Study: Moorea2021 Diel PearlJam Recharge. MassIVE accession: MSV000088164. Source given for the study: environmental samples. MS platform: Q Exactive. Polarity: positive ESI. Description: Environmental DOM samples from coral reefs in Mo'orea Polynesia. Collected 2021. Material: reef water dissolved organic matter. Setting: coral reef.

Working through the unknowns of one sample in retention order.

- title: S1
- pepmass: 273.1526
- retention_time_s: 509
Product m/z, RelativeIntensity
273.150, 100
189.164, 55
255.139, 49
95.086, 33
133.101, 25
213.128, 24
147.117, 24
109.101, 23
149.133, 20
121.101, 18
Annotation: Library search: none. No formula scored well. By mass alone: 149.133 C11H17+, 121.101 C9H13+, 109.101 C8H13+, 95.086 C7H11+.

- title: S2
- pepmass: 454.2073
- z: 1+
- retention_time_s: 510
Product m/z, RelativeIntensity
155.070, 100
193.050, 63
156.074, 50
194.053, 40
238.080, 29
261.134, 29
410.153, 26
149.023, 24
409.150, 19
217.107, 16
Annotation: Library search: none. No formula scored well. Losses from the precursor: C2H7N to 409.150. By mass alone: 155.070 C8H11O3+.

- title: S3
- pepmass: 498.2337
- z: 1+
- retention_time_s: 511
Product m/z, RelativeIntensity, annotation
453.176, 100, C22H29O10+
498.232, 27, precursor
155.070, 27, C8H11O3+
193.050, 19, C10H9O4+
409.150, 10, C20H25O9+
237.076, 7, C12H13O5+
123.080, 7, C8H11O+
149.023, 6, C8H5O3+
107.086, 5, C8H11+
95.086, 5, C7H11+
Annotation: Ion formula probably C24H36NO10+. A better scan would help confirm this. Confidence 0.73.

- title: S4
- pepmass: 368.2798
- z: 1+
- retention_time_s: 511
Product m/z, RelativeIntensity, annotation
287.202, 100, C19H27O2+
333.170, 50, 
305.212, 50, C19H29O3+
305.176, 46, 
149.060, 46, C9H9O2+
333.208, 45, 
101.060, 42, C5H9O2+
351.181, 35, 
227.144, 33, 
85.065, 33, C5H9O+
Annotation: Ion formula probably C21H38NO4+. Confidence 0.85.

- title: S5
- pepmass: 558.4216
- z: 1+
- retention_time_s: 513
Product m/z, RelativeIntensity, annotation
117.091, 100, C6H13O2+
175.133, 42, C9H19O3+
233.175, 18, C12H25O4+
115.076, 13, C6H11O2+
291.218, 5, C15H31O5+
99.081, 4, C6H11O+
541.395, 4, C27H57O10+
97.065, 4, 
251.185, 4, 
101.096, 4, 
Annotation: Tentatively PPG (9), CC(O)COC(C)COC(C)COC(C)COC(C)COC(C)COC(C)COC(C)COC(C)CO (C27H56O10, [M+NH4]+). Confidence 0.67.
Possible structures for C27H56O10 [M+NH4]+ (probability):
PPG (9), CC(O)COC(C)COC(C)COC(C)COC(C)COC(C)COC(C)COC(C)COC(C)CO (67%)
none of these (33%)

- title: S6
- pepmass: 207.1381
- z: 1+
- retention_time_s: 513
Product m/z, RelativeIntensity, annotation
207.138, 100, precursor
151.075, 63, C9H11O2+
147.117, 56, C11H15+
119.086, 43, C9H11+
149.096, 39, C10H13O+
171.117, 38, C13H15+
189.127, 38, C13H17O+
107.086, 33, C8H11+
123.081, 22, C8H11O+
165.128, 18, C11H17O+
Annotation: Ion C13H19O2+, likely [M+H]+ of C13H18O2; structure open. Confidence 0.75.

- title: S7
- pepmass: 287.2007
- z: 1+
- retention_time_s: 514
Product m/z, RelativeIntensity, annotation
287.201, 100, precursor
243.195, 38, 
95.086, 37, C7H11+
242.211, 30, 
269.154, 24, 
161.096, 21, C11H13O+
269.191, 19, C19H25O+
109.101, 18, C8H13+
81.070, 17, C6H9+
85.065, 16, C5H9O+
Annotation: Composition C19H27O2+; not identified further. Confidence 1.00.

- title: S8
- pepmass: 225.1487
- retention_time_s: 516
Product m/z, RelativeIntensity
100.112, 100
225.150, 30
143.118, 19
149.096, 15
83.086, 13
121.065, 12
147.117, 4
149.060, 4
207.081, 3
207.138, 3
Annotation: Composition C13H21O3+; not identified further. A better scan would help confirm this.

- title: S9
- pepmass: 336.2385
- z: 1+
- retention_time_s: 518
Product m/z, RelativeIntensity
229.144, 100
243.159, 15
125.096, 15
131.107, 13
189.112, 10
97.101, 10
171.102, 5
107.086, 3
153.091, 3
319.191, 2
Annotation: Ion C16H34NO6+, likely [M+NH4]+ of C16H30O6; structure open. Much of the strong signal is not assigned to this ion.

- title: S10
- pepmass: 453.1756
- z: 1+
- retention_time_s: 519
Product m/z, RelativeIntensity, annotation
155.070, 100, C8H11O3+
453.176, 66, precursor
193.050, 45, C10H9O4+
237.076, 40, C12H13O5+
281.102, 22, C14H17O6+
149.023, 22, C8H5O3+
409.150, 17, C20H25O9+
83.049, 10, C5H7O+
255.087, 10, C12H15O6+
111.044, 9, C6H7O2+
Annotation: Ion formula probably C22H29O10+. Confidence 0.81.

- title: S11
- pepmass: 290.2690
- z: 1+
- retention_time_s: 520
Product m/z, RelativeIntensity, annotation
290.270, 100, precursor
242.248, 34, C15H32NO+
273.152, 17, 
145.086, 7, C7H13O3+
122.081, 7, C4H12NO3+
88.076, 6, C4H10NO+
127.075, 5, C7H11O2+
272.235, 4, 
85.065, 4, C5H9O+
118.086, 3, C5H12NO2+
Annotation: Ion formula probably C16H36NO3+. Confidence 0.66.
Possible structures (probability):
16-hydroxypalmitic acid, O=C(O)CCCCCCCCCCCCCCCO as [M+NH4]+ (9%)
N,N-bis(2-hydroxyethyl)dodecan-1-amine oxide, CCCCCCCCCCCC[N+]([O-])(CCO)CCO as [M+H]+ (4%)
none of these (87%)

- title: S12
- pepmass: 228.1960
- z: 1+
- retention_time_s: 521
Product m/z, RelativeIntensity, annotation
228.196, 100, precursor
95.086, 67, C7H11+
100.112, 47, C6H14N+
101.116, 46, 
81.070, 37, C6H9+
196.170, 29, C12H22NO+
210.170, 27, 
175.148, 22, C13H19+
109.102, 21, C8H13+
163.965, 18, 
Annotation: Ion C13H26NO2+, likely [M+H]+ of C13H25NO2; structure open. Confidence 0.90.

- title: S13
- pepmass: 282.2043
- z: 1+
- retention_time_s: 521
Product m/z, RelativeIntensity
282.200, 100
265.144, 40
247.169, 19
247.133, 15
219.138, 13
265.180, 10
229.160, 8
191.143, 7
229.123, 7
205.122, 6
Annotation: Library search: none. No formula scored well.

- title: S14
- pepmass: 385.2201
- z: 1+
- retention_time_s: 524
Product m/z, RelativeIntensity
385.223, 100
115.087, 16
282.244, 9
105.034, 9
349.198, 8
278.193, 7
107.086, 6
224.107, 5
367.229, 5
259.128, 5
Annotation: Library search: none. No formula scored well. Losses from the precursor: 2 H2O to 349.198. By mass alone: 115.087 C5H11N2O+, 107.086 C8H11+.

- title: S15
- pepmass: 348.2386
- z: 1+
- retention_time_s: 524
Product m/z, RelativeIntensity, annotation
113.060, 100, C6H9O2+
169.087, 13, C9H13O3+
331.193, 8, 
313.181, 7, 
163.133, 7, C8H19O3+
151.076, 6, C9H11O2+
99.044, 6, C5H7O2+
123.081, 4, C8H11O+
107.086, 4, C8H11+
95.085, 4, 
Annotation: Ion formula probably C17H34NO6+. Confidence 0.51.

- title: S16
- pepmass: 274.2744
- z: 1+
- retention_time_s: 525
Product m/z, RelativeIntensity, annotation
274.275, 100, precursor
256.264, 5, C16H34NO+
257.175, 5, 
88.076, 4, C4H10NO+
106.086, 4, C4H12NO2+
225.150, 2, 
97.101, 2, C7H13+
102.091, 2, C5H12NO+
109.101, 1, C8H13+
175.148, 1, 
Annotation: Composition C16H36NO2+; not identified further. Confidence 0.97.
Possible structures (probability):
Palmitic acid, CCCCCCCCCCCCCCCC(=O)O as [M+NH4]+ (30%)
Lauryldiethanolamine, CCCCCCCCCCCCN(CCO)CCO as [M+H]+ (12%)
none of these (58%)

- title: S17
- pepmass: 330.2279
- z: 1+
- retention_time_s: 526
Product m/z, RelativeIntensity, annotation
117.055, 100, C5H9O3+
295.168, 34, 
221.154, 21, C14H21O2+
253.180, 19, C15H25O3+
312.267, 19, 
191.107, 17, 
107.085, 17, C8H11+
179.143, 16, C12H19O+
95.086, 12, C7H11+
125.096, 11, C8H13O+
Annotation: Ion C17H32NO5+, likely [M+NH4]+ of C17H28O5; structure open. Confidence 0.84.
Possible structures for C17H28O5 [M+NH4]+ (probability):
Arteether, CCOC1OC2OC3(C)CCC4C(C)CCC(C1C)C24OO3 (26%)
Cytospolide B, CCCCCC1OC(=O)C(C)C(O)C=CCCC1OC(C)=O (3%)
none of these (71%)

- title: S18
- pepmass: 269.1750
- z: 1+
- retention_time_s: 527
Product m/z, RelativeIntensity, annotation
111.044, 100, C6H7O2+
159.117, 15, C12H15+
121.101, 15, C9H13+
219.138, 10, C14H19O2+
126.091, 8, 
83.049, 8, C5H7O+
119.086, 7, C9H11+
233.154, 7, C15H21O2+
143.070, 6, C7H11O3+
201.127, 6, C14H17O+
Annotation: Ion C15H25O4+, likely [M+H]+ of C15H24O4; structure open. Confidence 0.75.

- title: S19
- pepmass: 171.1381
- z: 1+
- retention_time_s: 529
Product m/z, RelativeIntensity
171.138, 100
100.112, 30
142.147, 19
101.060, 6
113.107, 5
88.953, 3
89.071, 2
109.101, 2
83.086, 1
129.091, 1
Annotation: Ion C10H19O2+, likely [M+H]+ of C10H18O2; structure open.

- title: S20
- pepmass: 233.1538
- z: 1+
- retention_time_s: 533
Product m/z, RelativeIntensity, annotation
233.153, 100, precursor
192.138, 75, 
215.107, 42, 
215.142, 38, C15H19O+
173.096, 30, C12H13O+
119.049, 28, C8H7O+
173.133, 27, C13H17+
171.138, 26, 
145.101, 23, C11H13+
159.117, 22, C12H15+
Annotation: Composition C15H21O2+; not identified further. Confidence 1.00.

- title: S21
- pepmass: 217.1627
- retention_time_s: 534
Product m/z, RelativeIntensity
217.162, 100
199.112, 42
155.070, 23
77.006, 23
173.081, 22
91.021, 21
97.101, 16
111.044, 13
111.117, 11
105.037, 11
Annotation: Ion formula probably C12H25OS+. The call may need more than this one scan.

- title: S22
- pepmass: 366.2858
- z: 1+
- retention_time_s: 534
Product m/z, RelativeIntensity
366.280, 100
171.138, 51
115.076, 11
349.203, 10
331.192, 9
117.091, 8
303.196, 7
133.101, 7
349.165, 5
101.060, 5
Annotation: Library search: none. Ranked ion formulas (unconfirmed): C18H40NO6+ 0.31. By mass alone: 133.101 C10H13+, 117.091 C6H13O2+, 115.076 C6H11O2+, 101.060 C5H9O2+.

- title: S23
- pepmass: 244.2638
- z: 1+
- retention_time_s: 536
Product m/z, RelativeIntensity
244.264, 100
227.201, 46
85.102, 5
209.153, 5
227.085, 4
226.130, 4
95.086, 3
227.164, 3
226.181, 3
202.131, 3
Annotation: Ion formula probably C15H34NO+. The call may need more than this one scan.

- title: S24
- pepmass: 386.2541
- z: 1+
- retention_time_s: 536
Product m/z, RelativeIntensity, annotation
207.102, 100, C12H15O3+
177.128, 46, C12H17O+ (*Cc1cc(C)c(O)c(C(C)(C)C)c1)
87.044, 32, C4H7O2+
121.065, 28, C8H9O+
263.164, 20, 
313.165, 17, C16H25O6+ (*c1cc(CCC(=O)OCCOCCOCCO)cc(C)c1O)
163.076, 10, C10H11O2+
133.086, 3, 
89.060, 2, 
219.138, 2, 
Annotation: [M+NH4]+ of C20H32O6, probably Cc1cc(CCC(=O)OCCOCCOCCO)cc(C(C)(C)C)c1O. Confidence 0.80.
Possible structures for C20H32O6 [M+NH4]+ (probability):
Cc1cc(CCC(=O)OCCOCCOCCO)cc(C(C)(C)C)c1O (80%)
none of these (20%)

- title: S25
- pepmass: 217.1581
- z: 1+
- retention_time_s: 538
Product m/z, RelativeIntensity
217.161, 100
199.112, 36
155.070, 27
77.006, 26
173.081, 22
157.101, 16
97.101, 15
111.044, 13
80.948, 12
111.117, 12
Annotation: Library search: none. No formula scored well. By mass alone: 157.101 C12H13+, 111.117 C8H15+, 97.101 C7H13+.

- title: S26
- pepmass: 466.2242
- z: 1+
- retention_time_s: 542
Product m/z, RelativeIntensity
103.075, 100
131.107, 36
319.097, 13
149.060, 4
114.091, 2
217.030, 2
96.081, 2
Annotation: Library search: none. Ranked ion formulas (unconfirmed): C27H32NO6+ 0.19. By mass alone: 131.107 C7H15O2+, 103.075 C5H11O2+.

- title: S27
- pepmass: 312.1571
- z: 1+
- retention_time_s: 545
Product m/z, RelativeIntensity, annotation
199.073, 100, C11H12NaO2+
312.157, 98, precursor
249.185, 31, 
136.073, 18, C6H11NNaO+
267.196, 3, 
189.163, 3, 
203.180, 2, 
131.086, 2, 
221.190, 2, 
147.117, 2, 
Annotation: Ion formula probably C17H23NNaO3+. Confidence 0.55.

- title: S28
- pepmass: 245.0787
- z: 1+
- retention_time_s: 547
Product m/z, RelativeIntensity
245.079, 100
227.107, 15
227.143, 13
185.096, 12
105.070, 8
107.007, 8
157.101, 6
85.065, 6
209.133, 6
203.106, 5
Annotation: Ion formula probably C12H14NaO4+. A better scan would help confirm this.

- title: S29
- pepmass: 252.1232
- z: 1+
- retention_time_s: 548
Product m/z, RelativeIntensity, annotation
252.123, 100, precursor
224.092, 77, C11H14NO4+
196.061, 68, C9H10NO4+
178.050, 2, 
Annotation: [M+H]+ of C13H17NO4, probably CCOC(=O)c1cc(C(=O)OCC)c(C)nc1C. Confidence 0.73.
Possible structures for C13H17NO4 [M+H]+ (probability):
CCOC(=O)c1cc(C(=O)OCC)c(C)nc1C (73%)
diethyl 2-ethylpyridine-3,5-dicarboxylate, CCOC(=O)c1cnc(CC)c(C(=O)OCC)c1 (8%)
none of these (19%)

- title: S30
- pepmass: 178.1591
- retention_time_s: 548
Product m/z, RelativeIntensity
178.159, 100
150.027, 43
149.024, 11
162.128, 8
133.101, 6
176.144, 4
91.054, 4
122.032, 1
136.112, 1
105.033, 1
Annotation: Composition C12H20N+; not identified further.

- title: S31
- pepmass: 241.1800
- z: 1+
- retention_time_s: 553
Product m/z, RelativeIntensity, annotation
223.169, 100, C14H23O2+
187.148, 61, C14H19+
147.117, 59, C11H15+
95.086, 44, C7H11+
121.101, 39, C9H13+
81.070, 34, C6H9+
107.086, 30, C8H11+
131.086, 25, C10H11+
97.065, 24, C6H9O+
145.101, 21, C11H13+
Annotation: Tentatively the lipid FA 14:2;O (C14H24O3, [M+H]+). Confidence 0.51.

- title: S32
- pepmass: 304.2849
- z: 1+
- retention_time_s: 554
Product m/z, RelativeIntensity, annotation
304.286, 100, precursor
256.264, 31, C16H34NO+
227.184, 24, 
287.167, 10, 
122.081, 7, C4H12NO3+
88.076, 6, C4H10NO+
226.180, 6, 
259.210, 5, 
286.249, 4, 
109.101, 3, C8H13+
Annotation: [M+H]+ of C17H37NO3; a weak lead is N,N-bis(2-hydroxyethyl)tridecan-1-amine oxide, CCCCCCCCCCCCC[N+]([O-])(CCO)CCO or something close to it. A better scan would help confirm this. Confidence 0.54.
Possible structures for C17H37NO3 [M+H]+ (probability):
N,N-bis(2-hydroxyethyl)tridecan-1-amine oxide, CCCCCCCCCCCCC[N+]([O-])(CCO)CCO (54%)
none of these (46%)

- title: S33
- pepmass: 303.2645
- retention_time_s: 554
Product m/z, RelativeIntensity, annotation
226.180, 100, C13H24NO2+
258.207, 20, C14H28NO3+
259.190, 10, 
180.175, 9, 
163.148, 8, C12H19+
181.159, 4, 
117.055, 4, C5H9O3+
173.132, 4, 
208.169, 4, 
95.086, 4, 
Annotation: Ion formula probably C16H35N2O3+. Confidence 0.60.

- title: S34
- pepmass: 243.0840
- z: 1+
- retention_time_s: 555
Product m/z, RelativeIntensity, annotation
226.081, 100, C15H14S+•
243.084, 71, precursor
211.058, 10, C14H11S+
225.128, 6, 
183.117, 6, C14H15+
123.081, 4, C8H11O+
197.133, 4, 
151.075, 4, 
114.055, 4, 
201.128, 3, 
Annotation: Ion formula probably C15H15OS+. Confidence 0.84.
Possible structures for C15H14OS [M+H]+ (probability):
2-ethyl-8-methyldibenzothiophene 5-oxide, CCc1ccc2c(c1)-c1cc(C)ccc1S2=O (15%)
9,9-dimethylthioxanthene 10-oxide, CC1(C)c2ccccc2S(=O)c2ccccc21 (11%)
3-ethyl-7-methyldibenzothiophene 5-oxide, CCc1ccc2c(c1)S(=O)c1cc(C)ccc1-2 (4%)
none of these (70%)
